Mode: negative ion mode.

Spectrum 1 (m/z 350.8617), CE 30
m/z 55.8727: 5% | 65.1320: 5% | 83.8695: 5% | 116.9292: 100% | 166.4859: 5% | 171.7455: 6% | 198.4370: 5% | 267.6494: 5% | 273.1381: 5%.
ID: Likely inorganic or metal-containing ion. A better scan would help confirm this. (p = 0.78). RT 1 s.

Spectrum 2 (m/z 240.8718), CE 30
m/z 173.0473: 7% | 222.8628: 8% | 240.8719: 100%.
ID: Likely inorganic or metal-containing ion. A better scan would help confirm this. (p = 0.78). RT 1 s.

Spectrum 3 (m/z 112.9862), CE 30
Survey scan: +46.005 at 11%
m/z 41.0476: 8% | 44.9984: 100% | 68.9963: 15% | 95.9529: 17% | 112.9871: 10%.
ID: The ion is C2F3O2-. Much of the strong signal is not assigned to this ion. RT 2 s.

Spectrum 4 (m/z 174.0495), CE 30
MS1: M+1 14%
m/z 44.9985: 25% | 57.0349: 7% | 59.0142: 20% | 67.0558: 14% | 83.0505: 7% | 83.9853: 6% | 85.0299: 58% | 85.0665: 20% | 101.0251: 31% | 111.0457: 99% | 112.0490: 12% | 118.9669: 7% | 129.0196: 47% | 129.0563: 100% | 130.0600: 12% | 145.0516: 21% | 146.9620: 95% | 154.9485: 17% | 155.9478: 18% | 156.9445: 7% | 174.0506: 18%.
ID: Likely formula C7H10O5 ([M-H]-, ion C7H9O5-). What was isolated is the M+1 isotope of that ion. (p = 0.92). RT 2 s.

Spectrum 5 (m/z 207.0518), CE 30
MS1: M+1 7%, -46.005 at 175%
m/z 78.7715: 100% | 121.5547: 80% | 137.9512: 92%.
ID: The ion is C7H11O7-. A better scan would help confirm this. Much of the strong signal is not assigned to this ion. RT 2 s.

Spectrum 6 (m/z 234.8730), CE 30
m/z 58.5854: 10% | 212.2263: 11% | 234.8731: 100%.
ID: Likely inorganic or metal-containing ion. A better scan would help confirm this. (p = 0.78). RT 2 s.

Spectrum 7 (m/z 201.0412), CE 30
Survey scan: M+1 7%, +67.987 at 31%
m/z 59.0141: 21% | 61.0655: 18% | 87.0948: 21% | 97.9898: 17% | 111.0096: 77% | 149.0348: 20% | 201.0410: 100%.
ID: Tentative composition C8H9O6-. (p = 0.74). RT 2 s.
Peak formulas, by exact mass: 59.0141: C2H3O2-; 111.0096: C5H3O3- loss of C3H6O3; 201.0410: C8H9O6- (precursor)
Possible structures for C8H10O6 [M-H]- (probability): 2-(1,2-dihydroxypropyl)-1,3-dioxepine-4,7-dione, CC(O)C(O)C1OC(=O)C=CC(=O)O1 20%; [5-(2-hydroxyethyl)-2-oxo-1,3-dioxol-4-yl]methyl acetate, CC(=O)OCc1oc(=O)oc1CCO 9%; CC(=O)OC1C=COC(C(=O)O)C1O 8%; 2-[2-(2-ethoxy-2-oxoethyl)-3-oxooxiran-2-yl]acetic acid, CCOC(=O)CC1(CC(=O)O)OC1=O 5%; not listed 58%

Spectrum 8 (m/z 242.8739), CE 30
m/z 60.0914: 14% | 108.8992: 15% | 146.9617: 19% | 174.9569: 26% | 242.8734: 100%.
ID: Likely inorganic or metal-containing ion. (p = 0.65). RT 3 s.

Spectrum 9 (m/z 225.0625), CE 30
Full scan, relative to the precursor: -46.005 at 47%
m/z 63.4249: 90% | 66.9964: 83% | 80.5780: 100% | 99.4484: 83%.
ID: Tentative composition C7H13O8-. A better scan would help confirm this. Much of the strong signal is not assigned to this ion. RT 3 s.

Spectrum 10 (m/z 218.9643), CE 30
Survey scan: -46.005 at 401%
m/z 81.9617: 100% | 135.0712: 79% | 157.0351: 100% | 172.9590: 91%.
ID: Likely inorganic or metal-containing ion. A better scan would help confirm this. (p = 0.78). RT 3 s.

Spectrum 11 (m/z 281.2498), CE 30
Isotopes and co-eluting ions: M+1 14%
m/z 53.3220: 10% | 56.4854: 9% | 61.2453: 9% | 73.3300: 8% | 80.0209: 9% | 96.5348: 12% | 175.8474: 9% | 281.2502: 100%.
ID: The ion is C18H33O2-. A better scan would help confirm this. RT 3 s.

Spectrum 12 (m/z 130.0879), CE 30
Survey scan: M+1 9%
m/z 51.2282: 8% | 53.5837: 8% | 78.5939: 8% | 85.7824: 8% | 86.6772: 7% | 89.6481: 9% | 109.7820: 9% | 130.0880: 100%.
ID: The ion is C6H12NO2-. A better scan would help confirm this. RT 3 s.

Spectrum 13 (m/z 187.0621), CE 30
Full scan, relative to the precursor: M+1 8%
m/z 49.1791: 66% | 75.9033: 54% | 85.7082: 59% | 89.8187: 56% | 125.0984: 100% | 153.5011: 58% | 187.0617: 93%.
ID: The ion is C8H11O5-. A better scan would help confirm this. Much of the strong signal is not assigned to this ion. RT 4 s.

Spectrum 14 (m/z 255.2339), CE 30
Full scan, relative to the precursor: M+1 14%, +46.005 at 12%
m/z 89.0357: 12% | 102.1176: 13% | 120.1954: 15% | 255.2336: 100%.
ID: Tentative composition C16H31O2-. A better scan would help confirm this. RT 4 s.

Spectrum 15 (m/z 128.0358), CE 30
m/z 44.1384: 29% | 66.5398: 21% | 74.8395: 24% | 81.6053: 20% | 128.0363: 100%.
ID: The ion is C5H6NO3-. A better scan would help confirm this. RT 5 s.

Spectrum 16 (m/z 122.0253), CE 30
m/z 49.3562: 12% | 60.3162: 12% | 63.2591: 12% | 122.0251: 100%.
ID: The ion is C6H4NO2-. A better scan would help confirm this. RT 5 s.

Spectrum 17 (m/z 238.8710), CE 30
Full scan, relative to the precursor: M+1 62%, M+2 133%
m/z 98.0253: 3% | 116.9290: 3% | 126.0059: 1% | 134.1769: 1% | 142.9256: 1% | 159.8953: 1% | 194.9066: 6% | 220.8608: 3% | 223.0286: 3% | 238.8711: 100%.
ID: Likely inorganic or metal-containing ion. (p = 0.80). RT 6 s.

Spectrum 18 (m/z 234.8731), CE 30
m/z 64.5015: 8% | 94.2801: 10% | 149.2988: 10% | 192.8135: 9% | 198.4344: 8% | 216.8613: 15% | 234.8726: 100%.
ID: Likely inorganic or metal-containing ion. A better scan would help confirm this. (p = 0.78). RT 7 s.

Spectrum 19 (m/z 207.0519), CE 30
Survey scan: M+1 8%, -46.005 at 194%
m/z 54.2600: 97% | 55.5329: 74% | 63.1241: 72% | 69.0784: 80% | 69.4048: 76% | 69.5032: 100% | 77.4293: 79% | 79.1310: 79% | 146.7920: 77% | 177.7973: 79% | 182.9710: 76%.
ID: Tentative composition C7H11O7-. Much of the strong signal is not assigned to this ion. RT 7 s.

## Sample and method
MS platform: Thermo Orbitrap Exploris 120
Method: negative ion mode
Treatment: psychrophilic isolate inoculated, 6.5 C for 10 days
Group: psychrophile
Strain: isolate A40
Material: sterilized milk culture
This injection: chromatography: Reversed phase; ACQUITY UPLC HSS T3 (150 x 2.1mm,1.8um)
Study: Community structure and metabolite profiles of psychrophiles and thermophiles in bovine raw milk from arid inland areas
